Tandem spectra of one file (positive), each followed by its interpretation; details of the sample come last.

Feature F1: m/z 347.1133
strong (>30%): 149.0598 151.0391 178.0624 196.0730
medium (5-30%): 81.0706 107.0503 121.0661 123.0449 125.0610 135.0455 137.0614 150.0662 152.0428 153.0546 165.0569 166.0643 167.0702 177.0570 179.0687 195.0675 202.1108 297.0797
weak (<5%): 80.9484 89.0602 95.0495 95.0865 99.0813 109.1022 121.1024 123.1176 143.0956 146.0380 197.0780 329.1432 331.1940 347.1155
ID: Fragments with one fitting formula: 123.0449 C7H7O2+, 81.0706 C6H9+. RT = 3.0 min

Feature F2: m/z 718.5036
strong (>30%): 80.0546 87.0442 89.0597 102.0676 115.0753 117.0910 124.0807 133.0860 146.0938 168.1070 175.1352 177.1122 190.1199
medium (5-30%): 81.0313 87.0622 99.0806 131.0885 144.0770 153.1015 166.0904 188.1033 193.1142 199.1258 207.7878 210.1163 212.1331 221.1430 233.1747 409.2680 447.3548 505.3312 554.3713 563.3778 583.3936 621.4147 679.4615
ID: Candidate ion formulas, none certain: C38H73NO9P+ (88% of fragment height). The first would be C38H72NO9P as [M+H]+. If C38H73NO9P+: fragment formulas: 621.4147 C32H62O9P+, 583.3936 C29H60O9P+, 505.3312 C26H50O7P+, 233.1747 C12H25O4+, 117.0910 C6H13O2+, 115.0753 C6H11O2+, 99.0806 C6H11O+, 87.0442 C4H7O2+. RT = 6.8 min

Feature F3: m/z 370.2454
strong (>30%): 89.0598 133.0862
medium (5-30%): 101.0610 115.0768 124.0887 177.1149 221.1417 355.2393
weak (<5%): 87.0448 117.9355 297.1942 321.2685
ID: Ion C16H36NO8+, likely [M+NH4]+ of C16H32O8; structure open. Confidence 0.86. RT = 2.3 min.
Peak assignments: 133.0862 C6H13O3+; 89.0598 C4H9O2+; 87.0448 C4H7O2+
Structure candidates, most likely first: 0.35 1,4,7,10,13,16,19,22-octaoxacyclotetracosane, C1COCCOCCOCCOCCOCCOCCOCCO1 as [M+NH4]+; 0.04 NCCOCCOCCOCCOCCOCCOCCOCCO as [M+H]+; 0.61 not listed

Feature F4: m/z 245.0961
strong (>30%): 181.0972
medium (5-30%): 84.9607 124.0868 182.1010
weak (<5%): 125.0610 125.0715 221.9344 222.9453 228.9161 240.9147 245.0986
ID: Ion formula probably C10H17N2O3S+. Another ion of the same compound would help confirm this. Confidence 0.59. RT = 0.5 min.
Peak assignments: 181.0972 C9H13N2O2+ (loss of CH4OS); 125.0715 C6H9N2O+ (loss of C4H8O2S)

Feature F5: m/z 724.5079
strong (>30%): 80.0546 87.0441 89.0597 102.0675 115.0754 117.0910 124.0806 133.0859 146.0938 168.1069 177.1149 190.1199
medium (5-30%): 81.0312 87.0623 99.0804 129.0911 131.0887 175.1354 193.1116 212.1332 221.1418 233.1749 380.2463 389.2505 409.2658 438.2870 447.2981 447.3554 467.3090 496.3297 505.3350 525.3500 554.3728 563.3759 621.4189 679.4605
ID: Fragments with one fitting formula: 89.0597 C4H9O2+, 87.0441 C4H7O2+. RT = 6.8 min

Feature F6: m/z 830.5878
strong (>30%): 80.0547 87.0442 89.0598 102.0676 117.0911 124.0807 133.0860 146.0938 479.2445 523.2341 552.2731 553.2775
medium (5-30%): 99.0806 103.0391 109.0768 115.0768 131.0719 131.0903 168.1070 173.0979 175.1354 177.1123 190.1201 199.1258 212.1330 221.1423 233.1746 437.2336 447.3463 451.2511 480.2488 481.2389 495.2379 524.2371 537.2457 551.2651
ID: Fragments with one fitting formula: 109.0768 C6H9N2+, 103.0391 C4H7O3+, 89.0598 C4H9O2+, 87.0442 C4H7O2+. RT = 5.9 min

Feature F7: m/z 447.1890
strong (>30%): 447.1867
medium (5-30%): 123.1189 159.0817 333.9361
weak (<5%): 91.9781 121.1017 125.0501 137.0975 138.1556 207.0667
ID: The ion is C24H28N2NaO5+. Another ion of the same compound would help confirm this. RT = 3.3 min

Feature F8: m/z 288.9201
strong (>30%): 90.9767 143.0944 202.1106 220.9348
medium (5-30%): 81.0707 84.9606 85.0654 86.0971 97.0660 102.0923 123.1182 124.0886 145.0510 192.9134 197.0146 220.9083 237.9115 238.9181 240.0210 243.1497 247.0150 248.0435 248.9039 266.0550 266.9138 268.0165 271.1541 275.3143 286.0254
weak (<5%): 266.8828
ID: Likely inorganic or metal-containing ion. A better scan would help confirm this. Confidence 0.77. RT = 2.4 min

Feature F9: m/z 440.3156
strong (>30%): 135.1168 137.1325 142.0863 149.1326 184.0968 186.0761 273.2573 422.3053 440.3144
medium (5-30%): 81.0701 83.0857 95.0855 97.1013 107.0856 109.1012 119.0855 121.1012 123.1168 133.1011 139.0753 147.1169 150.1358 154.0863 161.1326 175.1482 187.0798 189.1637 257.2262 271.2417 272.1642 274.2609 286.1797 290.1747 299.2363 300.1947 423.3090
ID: Ion formula probably C28H42NO3+. Confidence 0.57. RT = 6.0 min.
Peak assignments: 440.3144 C28H42NO3+ precursor; 422.3053 C28H40NO2+ (loss of H2O); 300.1947 C19H26NO2+ (loss of C9H16O); 299.2363 C21H31O+ (loss of C7H11NO2); 290.1747 C17H24NO3+ (loss of C11H18); 286.1797 C18H24NO2+ (loss of C10H18O); 273.2573 C20H33+ (loss of C8H9NO3); 272.1642 C17H22NO2+ (loss of C11H20O); 271.2417 C20H31+ (loss of C8H11NO3); 257.2262 C19H29+ (loss of C9H13NO3); 189.1637 C14H21+; 184.0968 C9H14NO3+; 175.1482 C13H19+; 161.1326 C12H17+; 154.0863 C8H12NO2+; 149.1326 C11H17+; 147.1169 C11H15+; 142.0863 C7H12NO2+; 139.0753 C8H11O2+; 137.1325 C10H17+; 135.1168 C10H15+; 133.1011 C10H13+; 123.1168 C9H15+; 121.1012 C9H13+; 119.0855 C9H11+; 109.1012 C8H13+; 107.0856 C8H11+; 97.1013 C7H13+; 95.0855 C7H11+; 83.0857 C6H11+; 81.0701 C6H9+

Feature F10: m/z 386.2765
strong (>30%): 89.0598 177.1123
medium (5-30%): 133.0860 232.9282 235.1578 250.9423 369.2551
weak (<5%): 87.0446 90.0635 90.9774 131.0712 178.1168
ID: Fragments with one fitting formula: 89.0598 C4H9O2+. RT = 2.5 min

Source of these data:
Source: Zea mays
Mass spectrometer: Q-Exactive
Preparation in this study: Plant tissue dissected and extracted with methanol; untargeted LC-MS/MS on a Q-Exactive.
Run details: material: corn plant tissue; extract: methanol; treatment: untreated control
Project: Corn-Bacillus Interaction V
Keywords: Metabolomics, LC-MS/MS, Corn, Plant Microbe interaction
